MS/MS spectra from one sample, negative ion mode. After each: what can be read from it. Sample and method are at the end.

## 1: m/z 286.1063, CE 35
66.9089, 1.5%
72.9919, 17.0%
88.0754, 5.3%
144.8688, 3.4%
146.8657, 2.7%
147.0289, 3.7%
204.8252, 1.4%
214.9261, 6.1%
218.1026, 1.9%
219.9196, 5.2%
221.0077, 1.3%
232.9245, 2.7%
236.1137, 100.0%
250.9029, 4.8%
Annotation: By mass alone: 88.0754 C4H10NO-, 72.9919 C2HO3-. Formula: undetermined. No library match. Retention time: 11.0 min.

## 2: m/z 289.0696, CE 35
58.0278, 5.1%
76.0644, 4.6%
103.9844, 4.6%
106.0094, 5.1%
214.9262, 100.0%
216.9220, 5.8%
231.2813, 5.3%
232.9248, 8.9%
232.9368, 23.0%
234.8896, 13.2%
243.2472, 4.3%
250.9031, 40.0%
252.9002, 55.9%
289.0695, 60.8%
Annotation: Likely inorganic or metal-containing ion. Retention time: 10.6 min.

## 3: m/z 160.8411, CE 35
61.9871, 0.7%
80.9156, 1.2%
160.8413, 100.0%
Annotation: Likely inorganic or metal-containing ion. A better scan would help confirm this. Retention time: 10.4 min.

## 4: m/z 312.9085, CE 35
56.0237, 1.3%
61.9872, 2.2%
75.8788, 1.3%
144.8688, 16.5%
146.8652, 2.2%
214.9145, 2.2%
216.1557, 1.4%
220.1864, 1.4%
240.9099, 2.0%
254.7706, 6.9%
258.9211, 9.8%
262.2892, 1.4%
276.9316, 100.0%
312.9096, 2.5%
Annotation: Likely inorganic or metal-containing ion. A better scan would help confirm this. Retention time: 11.1 min.

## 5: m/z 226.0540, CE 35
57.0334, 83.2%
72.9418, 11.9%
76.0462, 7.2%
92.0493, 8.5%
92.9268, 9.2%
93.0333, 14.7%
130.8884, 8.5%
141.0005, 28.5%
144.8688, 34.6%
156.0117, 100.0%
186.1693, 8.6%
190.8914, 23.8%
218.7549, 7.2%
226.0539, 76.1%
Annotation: By mass alone: 92.0493 C6H6N-, 57.0334 C3H5O-. Formula: undetermined. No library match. Retention time: 10.8 min.

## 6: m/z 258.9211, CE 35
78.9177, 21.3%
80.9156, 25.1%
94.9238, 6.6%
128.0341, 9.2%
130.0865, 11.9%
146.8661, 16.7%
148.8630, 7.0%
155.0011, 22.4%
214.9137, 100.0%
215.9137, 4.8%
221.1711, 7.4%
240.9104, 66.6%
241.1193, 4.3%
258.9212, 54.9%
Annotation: Likely inorganic or metal-containing ion. Retention time: 10.2 min.

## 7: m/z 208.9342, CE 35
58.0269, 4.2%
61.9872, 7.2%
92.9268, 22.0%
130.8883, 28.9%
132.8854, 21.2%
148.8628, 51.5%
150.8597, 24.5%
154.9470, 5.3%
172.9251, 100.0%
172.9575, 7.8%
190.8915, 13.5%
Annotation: Likely inorganic or metal-containing ion. Retention time: 11.1 min.

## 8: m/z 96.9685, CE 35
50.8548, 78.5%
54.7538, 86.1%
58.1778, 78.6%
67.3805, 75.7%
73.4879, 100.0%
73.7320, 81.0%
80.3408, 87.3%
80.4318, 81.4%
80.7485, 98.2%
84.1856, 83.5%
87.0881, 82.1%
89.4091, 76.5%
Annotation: Likely inorganic or metal-containing ion. A better scan would help confirm this. Retention time: 10.8 min.

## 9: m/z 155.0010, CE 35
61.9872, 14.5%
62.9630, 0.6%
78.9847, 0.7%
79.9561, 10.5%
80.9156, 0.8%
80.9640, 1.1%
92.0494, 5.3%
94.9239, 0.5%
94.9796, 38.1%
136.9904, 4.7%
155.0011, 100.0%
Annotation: Likely inorganic or metal-containing ion. Retention time: 10.3 min.

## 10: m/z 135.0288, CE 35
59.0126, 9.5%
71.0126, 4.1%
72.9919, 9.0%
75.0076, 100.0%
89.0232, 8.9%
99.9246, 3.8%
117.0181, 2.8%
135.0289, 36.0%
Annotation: Losses from the precursor: C2H4O2 to 75.0076. By mass alone: 89.0232 C3H5O3-, 75.0076 C2H3O3-, 72.9919 C2HO3-, 59.0126 C2H3O2-. Formula: undetermined. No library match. The spectrum may be mixed. Retention time: 11.1 min.

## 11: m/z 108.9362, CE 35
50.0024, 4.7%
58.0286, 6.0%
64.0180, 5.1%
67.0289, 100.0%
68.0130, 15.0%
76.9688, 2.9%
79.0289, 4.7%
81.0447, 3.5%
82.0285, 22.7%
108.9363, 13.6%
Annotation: Formula: undetermined. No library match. The spectrum may be mixed. Retention time: 10.8 min.

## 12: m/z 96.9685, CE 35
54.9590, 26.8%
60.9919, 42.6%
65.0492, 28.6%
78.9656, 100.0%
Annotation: Likely inorganic or metal-containing ion. A better scan would help confirm this. Retention time: 10.3 min.

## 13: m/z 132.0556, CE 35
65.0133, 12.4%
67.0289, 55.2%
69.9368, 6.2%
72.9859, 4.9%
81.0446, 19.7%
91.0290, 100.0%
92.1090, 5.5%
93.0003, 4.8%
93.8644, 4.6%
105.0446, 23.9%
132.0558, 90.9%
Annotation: Losses from the precursor: HCN to 105.0446. By mass alone: 105.0446 C6H5N2-, 91.0290 C5H3N2-. Formula: undetermined. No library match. Retention time: 11.0 min.

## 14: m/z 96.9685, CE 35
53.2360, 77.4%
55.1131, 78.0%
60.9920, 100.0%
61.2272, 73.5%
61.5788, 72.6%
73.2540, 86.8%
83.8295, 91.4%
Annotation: Likely inorganic or metal-containing ion. A better scan would help confirm this. Retention time: 10.7 min.

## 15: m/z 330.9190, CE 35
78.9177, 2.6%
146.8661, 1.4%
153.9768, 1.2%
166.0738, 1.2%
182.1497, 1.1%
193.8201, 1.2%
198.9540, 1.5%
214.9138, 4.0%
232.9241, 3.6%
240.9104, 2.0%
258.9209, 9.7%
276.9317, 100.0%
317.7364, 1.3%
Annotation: Likely inorganic or metal-containing ion. Retention time: 10.3 min.

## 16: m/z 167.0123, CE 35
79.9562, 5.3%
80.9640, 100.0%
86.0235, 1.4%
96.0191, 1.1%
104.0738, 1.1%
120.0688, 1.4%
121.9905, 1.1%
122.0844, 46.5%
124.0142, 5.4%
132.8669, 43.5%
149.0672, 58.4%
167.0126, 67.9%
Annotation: Likely inorganic or metal-containing ion. The spectrum may be mixed. Retention time: 10.9 min.

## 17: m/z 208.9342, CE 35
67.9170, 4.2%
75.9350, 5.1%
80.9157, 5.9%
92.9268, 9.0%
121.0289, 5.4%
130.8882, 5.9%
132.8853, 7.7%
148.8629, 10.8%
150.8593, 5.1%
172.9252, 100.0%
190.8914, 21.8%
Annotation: Likely inorganic or metal-containing ion. A better scan would help confirm this. Retention time: 10.5 min.

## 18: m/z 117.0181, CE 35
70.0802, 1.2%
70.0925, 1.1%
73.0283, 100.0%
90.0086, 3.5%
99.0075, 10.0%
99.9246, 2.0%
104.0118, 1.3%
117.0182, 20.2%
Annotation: Losses from the precursor: CO2 to 73.0283. By mass alone: 99.0075 C4H3O3-, 73.0283 C3H5O2-. Formula: undetermined. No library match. Retention time: 10.7 min.

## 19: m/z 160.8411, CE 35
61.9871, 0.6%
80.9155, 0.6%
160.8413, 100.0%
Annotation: Likely inorganic or metal-containing ion. A better scan would help confirm this. Retention time: 10.8 min.

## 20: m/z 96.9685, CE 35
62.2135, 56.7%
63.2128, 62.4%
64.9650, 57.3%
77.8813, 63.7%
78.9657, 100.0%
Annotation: Likely inorganic or metal-containing ion. A better scan would help confirm this. Retention time: 10.5 min.

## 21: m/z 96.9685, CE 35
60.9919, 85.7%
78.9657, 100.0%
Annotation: Likely inorganic or metal-containing ion. A better scan would help confirm this. Retention time: 11.0 min.

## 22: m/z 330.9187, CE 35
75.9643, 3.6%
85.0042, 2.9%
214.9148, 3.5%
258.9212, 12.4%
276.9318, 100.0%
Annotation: Likely inorganic or metal-containing ion. A better scan would help confirm this. Retention time: 10.7 min.

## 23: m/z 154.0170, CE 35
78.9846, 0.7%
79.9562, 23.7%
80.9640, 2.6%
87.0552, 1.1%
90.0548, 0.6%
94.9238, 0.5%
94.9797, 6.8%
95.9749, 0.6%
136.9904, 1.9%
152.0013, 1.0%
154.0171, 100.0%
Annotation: Likely inorganic or metal-containing ion. Retention time: 10.4 min.

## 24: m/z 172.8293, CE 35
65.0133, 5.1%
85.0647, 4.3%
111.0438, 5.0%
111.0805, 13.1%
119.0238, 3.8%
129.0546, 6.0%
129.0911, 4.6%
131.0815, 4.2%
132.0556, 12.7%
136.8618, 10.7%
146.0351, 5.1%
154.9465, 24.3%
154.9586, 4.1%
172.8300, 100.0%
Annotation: Formula: undetermined. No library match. Retention time: 10.6 min.

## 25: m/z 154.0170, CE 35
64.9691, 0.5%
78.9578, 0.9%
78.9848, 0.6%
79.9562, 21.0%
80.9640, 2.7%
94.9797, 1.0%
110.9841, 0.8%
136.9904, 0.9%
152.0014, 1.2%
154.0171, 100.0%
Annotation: Likely inorganic or metal-containing ion. Retention time: 11.0 min.

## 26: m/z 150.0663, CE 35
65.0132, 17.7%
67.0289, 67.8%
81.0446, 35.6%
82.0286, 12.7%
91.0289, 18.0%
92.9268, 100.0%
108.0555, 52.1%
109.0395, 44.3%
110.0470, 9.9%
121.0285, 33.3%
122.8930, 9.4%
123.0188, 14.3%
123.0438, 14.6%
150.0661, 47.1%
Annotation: Losses from the precursor: C2H2O to 108.0555. By mass alone: 109.0395 C5H5N2O-, 108.0555 C5H6N3-, 91.0289 C5H3N2-, 81.0446 C4H5N2-, 67.0289 C3H3N2-. Formula: undetermined. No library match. Retention time: 10.2 min.

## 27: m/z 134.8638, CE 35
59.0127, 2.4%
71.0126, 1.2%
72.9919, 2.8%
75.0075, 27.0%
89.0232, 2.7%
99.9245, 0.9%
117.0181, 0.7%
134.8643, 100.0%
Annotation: Formula: undetermined. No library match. The spectrum may be mixed. Retention time: 10.7 min.

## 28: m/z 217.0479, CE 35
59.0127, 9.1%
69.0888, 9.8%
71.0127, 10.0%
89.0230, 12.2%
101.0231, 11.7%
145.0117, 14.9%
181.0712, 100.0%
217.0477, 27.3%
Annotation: Ion formula probably C6H14ClO6-. Retention time: 10.7 min.

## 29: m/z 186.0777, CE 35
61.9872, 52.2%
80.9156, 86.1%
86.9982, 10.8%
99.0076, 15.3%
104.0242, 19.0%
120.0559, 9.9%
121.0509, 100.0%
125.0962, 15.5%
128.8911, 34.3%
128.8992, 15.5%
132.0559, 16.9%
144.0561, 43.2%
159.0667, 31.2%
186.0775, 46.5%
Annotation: Ion formula C9H8N5-; adduct and structure open. A better scan would help confirm this. Retention time: 10.5 min.

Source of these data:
Mass spectrometer: Q Exactive
Preparation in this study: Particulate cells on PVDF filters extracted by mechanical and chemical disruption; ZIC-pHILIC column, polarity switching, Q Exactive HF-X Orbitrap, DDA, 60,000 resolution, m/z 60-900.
Setting: Puget Sound seawater, 8 m depth, summer
Dose: 90 nM
Time: 12 hours
Latitude and longitude as deposited: 48.15 N, 123.01 W
Treatment: 13C7,15N-labelled homarine
Method: HILIC negative mode DDA
Material: marine particulate matter on filter
Dataset: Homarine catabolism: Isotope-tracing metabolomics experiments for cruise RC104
